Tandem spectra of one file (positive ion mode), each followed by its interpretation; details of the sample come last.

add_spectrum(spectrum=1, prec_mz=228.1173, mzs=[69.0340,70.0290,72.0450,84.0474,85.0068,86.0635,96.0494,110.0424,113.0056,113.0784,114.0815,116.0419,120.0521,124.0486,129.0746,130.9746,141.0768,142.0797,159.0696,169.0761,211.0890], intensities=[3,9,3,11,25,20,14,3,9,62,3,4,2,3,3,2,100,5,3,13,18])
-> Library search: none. Formula: undetermined. By mass alone: 70.0290 C3H4NO+. RT = 45 s

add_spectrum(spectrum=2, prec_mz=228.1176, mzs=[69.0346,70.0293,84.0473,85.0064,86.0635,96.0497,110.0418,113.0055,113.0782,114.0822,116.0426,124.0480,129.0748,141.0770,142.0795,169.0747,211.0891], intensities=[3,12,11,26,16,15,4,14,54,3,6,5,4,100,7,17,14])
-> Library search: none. Formula: undetermined. By mass alone: 70.0293 C3H4NO+. RT = 48 s

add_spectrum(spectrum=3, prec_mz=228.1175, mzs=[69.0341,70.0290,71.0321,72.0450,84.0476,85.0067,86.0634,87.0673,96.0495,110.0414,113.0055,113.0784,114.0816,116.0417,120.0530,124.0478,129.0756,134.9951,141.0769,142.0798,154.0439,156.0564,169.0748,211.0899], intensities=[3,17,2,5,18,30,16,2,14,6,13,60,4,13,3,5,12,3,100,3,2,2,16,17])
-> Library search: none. Formula: undetermined. Losses from the precursor: NH3 to 211.0899. By mass alone: 70.0290 C3H4NO+. RT = 50 s

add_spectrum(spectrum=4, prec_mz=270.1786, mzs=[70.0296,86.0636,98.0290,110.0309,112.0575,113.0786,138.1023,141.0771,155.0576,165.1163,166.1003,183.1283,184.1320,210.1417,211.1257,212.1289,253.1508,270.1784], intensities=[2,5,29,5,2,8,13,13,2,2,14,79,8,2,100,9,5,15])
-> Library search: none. Formula: undetermined. RT = 54 s

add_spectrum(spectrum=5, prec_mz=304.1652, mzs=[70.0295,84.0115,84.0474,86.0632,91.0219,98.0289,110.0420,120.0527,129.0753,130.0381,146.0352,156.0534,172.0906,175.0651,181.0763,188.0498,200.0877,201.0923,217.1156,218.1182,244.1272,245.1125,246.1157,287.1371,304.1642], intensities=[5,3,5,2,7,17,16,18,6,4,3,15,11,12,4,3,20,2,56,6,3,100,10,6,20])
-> Probably not a sample metabolite as such: magnesium adduct ion, MgC14H29O3Cl+. RT = 55 s

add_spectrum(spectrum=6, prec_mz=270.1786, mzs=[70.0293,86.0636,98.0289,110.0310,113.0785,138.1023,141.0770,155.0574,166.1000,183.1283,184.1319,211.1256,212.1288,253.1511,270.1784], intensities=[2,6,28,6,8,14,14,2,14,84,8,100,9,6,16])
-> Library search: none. Formula: undetermined. RT = 56 s

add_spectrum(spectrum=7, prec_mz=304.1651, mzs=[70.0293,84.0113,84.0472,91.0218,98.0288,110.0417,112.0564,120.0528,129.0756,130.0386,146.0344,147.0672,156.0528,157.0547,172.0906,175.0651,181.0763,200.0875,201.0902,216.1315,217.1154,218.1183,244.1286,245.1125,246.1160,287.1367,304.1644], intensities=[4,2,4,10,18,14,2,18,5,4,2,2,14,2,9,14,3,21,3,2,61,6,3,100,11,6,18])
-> Probably not a sample metabolite as such: magnesium adduct ion, MgC14H29O3Cl+. RT = 56 s

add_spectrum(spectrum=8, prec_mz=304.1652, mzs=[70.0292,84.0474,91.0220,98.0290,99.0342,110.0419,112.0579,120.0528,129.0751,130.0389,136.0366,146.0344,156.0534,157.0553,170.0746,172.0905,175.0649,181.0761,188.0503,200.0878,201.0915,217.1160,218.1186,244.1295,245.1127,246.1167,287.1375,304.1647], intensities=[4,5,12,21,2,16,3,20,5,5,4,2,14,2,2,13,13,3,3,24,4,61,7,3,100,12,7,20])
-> Probably not a sample metabolite as such: magnesium adduct ion, MgC14H29O3Cl+. RT = 57 s

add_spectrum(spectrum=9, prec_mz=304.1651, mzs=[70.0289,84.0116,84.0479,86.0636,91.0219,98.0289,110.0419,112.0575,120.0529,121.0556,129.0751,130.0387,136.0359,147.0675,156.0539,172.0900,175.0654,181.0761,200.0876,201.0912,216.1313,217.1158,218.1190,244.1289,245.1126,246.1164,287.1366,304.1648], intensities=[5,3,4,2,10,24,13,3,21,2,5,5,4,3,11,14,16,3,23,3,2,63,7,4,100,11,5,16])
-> Probably not a sample metabolite as such: magnesium adduct ion, MgC14H29O3Cl+. RT = 59 s

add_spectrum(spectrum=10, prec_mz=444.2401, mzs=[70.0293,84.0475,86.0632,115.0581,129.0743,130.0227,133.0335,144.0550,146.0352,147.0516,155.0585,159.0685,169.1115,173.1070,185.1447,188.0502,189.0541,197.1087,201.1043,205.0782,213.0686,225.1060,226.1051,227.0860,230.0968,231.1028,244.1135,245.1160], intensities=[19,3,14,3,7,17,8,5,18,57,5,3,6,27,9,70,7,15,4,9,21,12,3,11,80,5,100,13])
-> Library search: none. Formula: undetermined. By mass alone: 173.1070 C11H13N2+, 70.0293 C3H4NO+. RT = 60 s

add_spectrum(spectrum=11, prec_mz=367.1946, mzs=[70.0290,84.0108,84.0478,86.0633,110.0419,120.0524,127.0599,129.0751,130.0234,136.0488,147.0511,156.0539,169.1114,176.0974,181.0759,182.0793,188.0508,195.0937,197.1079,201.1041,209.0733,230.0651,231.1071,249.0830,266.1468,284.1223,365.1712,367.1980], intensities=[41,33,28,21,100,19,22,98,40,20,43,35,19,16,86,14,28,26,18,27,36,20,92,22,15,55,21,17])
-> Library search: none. Formula: undetermined. By mass alone: 70.0290 C3H4NO+. RT = 61 s

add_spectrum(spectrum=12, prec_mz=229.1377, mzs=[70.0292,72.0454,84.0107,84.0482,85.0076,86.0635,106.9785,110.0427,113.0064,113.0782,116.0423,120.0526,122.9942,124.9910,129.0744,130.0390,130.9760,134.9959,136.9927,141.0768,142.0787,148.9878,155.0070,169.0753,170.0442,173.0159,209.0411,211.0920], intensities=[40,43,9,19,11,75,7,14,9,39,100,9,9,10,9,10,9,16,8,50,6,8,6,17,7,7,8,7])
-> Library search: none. Formula: undetermined. By mass alone: 70.0292 C3H4NO+. RT = 64 s

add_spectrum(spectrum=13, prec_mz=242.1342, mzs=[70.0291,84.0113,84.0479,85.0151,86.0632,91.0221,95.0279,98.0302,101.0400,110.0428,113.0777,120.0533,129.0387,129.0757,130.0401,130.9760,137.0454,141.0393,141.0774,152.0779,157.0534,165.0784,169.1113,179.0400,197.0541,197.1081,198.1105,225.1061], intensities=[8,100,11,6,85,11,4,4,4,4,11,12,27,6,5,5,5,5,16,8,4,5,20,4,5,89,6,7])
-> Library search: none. Formula: undetermined. By mass alone: 70.0291 C3H4NO+. RT = 67 s

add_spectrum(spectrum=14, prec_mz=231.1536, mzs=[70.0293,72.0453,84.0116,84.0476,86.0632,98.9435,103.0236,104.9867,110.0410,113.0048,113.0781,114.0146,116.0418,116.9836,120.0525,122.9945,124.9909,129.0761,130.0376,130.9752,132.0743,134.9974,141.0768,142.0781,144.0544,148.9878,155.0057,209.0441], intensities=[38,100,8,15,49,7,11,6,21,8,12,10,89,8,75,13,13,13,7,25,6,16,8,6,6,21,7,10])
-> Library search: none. Formula: undetermined. By mass alone: 70.0293 C3H4NO+. RT = 67 s

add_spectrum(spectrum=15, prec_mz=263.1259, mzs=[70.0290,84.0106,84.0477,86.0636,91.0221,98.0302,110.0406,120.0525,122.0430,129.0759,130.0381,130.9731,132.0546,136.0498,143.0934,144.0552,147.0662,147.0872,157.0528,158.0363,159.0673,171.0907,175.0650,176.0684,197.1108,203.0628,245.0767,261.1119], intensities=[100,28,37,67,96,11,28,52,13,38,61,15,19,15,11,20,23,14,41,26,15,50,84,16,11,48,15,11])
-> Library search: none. Formula: undetermined. By mass alone: 147.0662 C7H7N4+, 144.0552 C8H6N3+, 70.0290 C3H4NO+. RT = 68 s

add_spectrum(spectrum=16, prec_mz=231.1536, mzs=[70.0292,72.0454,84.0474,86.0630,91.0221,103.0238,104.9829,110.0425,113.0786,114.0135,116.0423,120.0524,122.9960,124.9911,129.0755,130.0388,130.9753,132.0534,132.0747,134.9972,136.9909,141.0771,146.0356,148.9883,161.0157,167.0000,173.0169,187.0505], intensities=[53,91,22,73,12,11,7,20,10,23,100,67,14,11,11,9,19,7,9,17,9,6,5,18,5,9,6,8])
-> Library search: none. Formula: undetermined. By mass alone: 70.0292 C3H4NO+. RT = 69 s

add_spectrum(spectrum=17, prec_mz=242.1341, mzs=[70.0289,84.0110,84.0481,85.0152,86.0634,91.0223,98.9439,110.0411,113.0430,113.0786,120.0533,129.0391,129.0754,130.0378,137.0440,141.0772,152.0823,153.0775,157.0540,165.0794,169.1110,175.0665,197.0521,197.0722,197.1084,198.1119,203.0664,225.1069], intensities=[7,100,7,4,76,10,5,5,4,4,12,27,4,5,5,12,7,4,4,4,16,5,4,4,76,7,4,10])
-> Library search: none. Formula: undetermined. Losses from the precursor: NH3 to 225.1069. By mass alone: 152.0823 C7H10N3O+, 141.0772 C5H9N4O+, 70.0289 C3H4NO+. RT = 69 s

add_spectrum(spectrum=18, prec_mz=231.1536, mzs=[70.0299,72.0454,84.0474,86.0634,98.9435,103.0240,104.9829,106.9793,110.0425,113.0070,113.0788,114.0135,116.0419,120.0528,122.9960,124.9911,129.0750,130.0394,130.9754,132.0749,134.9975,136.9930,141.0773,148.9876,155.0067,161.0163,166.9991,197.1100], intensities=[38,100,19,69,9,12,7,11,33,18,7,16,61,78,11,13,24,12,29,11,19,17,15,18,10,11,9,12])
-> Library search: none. Formula: undetermined. RT = 70 s

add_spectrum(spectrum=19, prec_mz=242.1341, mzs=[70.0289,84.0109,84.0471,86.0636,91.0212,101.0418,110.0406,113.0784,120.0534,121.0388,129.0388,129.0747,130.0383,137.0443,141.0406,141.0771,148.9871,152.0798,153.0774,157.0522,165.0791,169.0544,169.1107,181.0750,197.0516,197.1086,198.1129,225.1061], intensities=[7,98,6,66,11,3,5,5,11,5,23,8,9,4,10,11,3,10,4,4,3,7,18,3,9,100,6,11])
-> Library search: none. Formula: undetermined. Losses from the precursor: NH3 to 225.1061. By mass alone: 141.0771 C5H9N4O+, 70.0289 C3H4NO+. RT = 71 s

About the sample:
Study organism: Skin microbe isolates
MS platform: impact HD
Setting: human skin isolate
Material: culture extract of skin isolate
Extract: SPE HLB, 100% MeOH elution
Medium: TSB
Study: Human Skin Microbiome Isolates
